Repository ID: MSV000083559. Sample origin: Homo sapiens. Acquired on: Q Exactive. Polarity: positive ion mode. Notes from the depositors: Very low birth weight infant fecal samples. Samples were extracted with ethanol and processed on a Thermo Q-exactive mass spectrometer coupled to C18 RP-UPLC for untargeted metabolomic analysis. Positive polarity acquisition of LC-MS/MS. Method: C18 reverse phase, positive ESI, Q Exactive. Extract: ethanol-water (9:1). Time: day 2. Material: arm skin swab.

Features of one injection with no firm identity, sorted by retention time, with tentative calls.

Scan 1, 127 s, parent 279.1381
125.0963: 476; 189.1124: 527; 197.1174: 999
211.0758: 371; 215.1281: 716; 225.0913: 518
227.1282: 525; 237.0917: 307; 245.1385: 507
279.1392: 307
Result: Ion formula probably C19H19O2+.

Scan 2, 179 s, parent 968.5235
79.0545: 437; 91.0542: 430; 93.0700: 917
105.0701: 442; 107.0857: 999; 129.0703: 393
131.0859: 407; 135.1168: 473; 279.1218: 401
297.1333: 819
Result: Ion formula probably C49H78NO18+. Estimated probability 0.82.
Assigned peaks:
  79.0545 = C6H7+
  91.0542 = C7H7+
  93.0700 = C7H9+
  105.0701 = C8H9+
  107.0857 = C8H11+
  129.0703 = C10H9+
  131.0859 = C10H11+
  135.1168 = C10H15+
  279.1218 = C15H19O5+
  297.1333 = C15H21O6+

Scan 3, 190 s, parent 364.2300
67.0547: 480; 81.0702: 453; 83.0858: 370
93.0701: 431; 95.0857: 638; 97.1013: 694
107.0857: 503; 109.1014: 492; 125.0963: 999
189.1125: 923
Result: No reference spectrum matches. Formula: undetermined. Fragments with one fitting formula: 125.0963 C8H13O+, 109.1014 C8H13+, 107.0857 C8H11+, 97.1013 C7H13+, 95.0857 C7H11+, 93.0701 C7H9+, 83.0858 C6H11+, 81.0702 C6H9+, 67.0547 C5H7+.

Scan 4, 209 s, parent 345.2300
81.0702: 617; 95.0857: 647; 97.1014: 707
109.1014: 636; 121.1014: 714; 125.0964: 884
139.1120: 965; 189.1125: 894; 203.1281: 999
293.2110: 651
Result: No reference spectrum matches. Formula: undetermined. Fragments with one fitting formula: 139.1120 C9H15O+, 125.0964 C8H13O+, 121.1014 C9H13+, 109.1014 C8H13+, 97.1014 C7H13+, 95.0857 C7H11+, 81.0702 C6H9+.

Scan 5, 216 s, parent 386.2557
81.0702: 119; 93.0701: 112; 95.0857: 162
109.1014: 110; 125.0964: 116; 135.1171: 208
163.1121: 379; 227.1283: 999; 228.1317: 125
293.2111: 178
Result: Ion formula probably C20H36NO6+. This scan alone may not settle the call. Estimated probability 0.67.
Assigned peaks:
  81.0702 = C6H9+
  93.0701 = C7H9+
  95.0857 = C7H11+
  109.1014 = C8H13+
  125.0964 = C8H13O+
  135.1171 = C10H15+
  163.1121 = C11H15O+
  227.1283 = C12H19O4+ loss of C8H17NO2
  293.2111 = C18H29O3+ loss of C2H7NO3

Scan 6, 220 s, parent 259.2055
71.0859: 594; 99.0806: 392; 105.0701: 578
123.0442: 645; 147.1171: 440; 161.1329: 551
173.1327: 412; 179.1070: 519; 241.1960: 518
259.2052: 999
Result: The ion is C18H27O+. Estimated probability 1.00.
Assigned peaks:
  71.0859 = C5H11+ loss of C13H16O
  99.0806 = C6H11O+ loss of C12H16
  105.0701 = C8H9+ loss of C10H18O
  147.1171 = C11H15+ loss of C7H12O
  161.1329 = C12H17+ loss of C6H10O
  173.1327 = C13H17+ loss of C5H10O
  241.1960 = C18H25+ loss of H2O
  259.2052 = C18H27O+ precursor

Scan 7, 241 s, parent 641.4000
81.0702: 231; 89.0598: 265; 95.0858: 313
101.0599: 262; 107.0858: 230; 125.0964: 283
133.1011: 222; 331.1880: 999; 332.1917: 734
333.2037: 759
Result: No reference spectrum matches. Formula: undetermined. Fragments with one fitting formula: 133.1011 C10H13+, 125.0964 C8H13O+, 107.0858 C8H11+, 101.0599 C5H9O2+, 95.0858 C7H11+, 89.0598 C4H9O2+, 81.0702 C6H9+.

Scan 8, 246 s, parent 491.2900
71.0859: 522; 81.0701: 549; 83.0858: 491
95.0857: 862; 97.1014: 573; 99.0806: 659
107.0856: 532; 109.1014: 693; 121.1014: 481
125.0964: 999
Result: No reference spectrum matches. Formula candidates: C30H39N2O4+ 0.16. Fragments with one fitting formula: 125.0964 C8H13O+, 121.1014 C9H13+, 109.1014 C8H13+, 107.0856 C8H11+, 99.0806 C6H11O+, 97.1014 C7H13+, 95.0857 C7H11+, 83.0858 C6H11+, 81.0701 C6H9+, 71.0859 C5H11+.

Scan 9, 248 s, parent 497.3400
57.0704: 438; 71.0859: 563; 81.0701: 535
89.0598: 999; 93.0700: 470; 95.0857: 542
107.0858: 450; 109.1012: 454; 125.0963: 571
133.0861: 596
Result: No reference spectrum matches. Formula: undetermined. Fragments with one fitting formula: 133.0861 C6H13O3+, 125.0963 C8H13O+, 109.1012 C8H13+, 107.0858 C8H11+, 95.0857 C7H11+, 93.0700 C7H9+, 89.0598 C4H9O2+, 81.0701 C6H9+, 71.0859 C5H11+, 57.0704 C4H9+.

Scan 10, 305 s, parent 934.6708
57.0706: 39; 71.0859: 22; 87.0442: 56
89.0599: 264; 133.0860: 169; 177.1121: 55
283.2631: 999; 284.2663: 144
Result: [M+NH4]+ of C46H92O17; probably CCCCCCCCCCCCCCCC(=O)OCCOCCOCCOCCOCCOCCOCCOCCOCCOCCOCCOCCOCCOCCOCCO or a near isomer. Class: Fatty Acyls. Estimated probability 0.71.
Assigned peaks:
  87.0442 = C4H7O2+
  89.0599 = C4H9O2+
  133.0860 = C6H13O3+
  177.1121 = C8H17O4+
  283.2631 = C18H35O2+
Possible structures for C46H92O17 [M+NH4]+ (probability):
  CCCCCCCCCCCCCCCC(=O)OCCOCCOCCOCCOCCOCCOCCOCCOCCOCCOCCOCCOCCOCCOCCO, p=71%
  something else, p=29%

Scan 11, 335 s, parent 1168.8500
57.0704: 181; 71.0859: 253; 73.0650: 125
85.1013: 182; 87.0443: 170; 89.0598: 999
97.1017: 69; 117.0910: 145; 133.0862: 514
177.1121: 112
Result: [M+NH4]+ of C58H118O21; a weak lead is CCCCCCCCCCCCCCCCCCOCCOCCOCCOCCOCCOCCOCCOCCOCCOCCOCCOCCOCCOCCOCCOCCOCCOCCOCCOCCO or something close to it. Estimated probability 0.50.
Assigned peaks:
  57.0704 = C4H9+
  71.0859 = C5H11+
  73.0650 = C4H9O+
  85.1013 = C6H13+
  87.0443 = C4H7O2+
  89.0598 = C4H9O2+
  97.1017 = C7H13+
  117.0910 = C6H13O2+
  133.0862 = C6H13O3+
  177.1121 = C8H17O4+
Possible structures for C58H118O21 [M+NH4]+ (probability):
  CCCCCCCCCCCCCCCCCCOCCOCCOCCOCCOCCOCCOCCOCCOCCOCCOCCOCCOCCOCCOCCOCCOCCOCCOCCOCCO, p=50%
  something else, p=50%
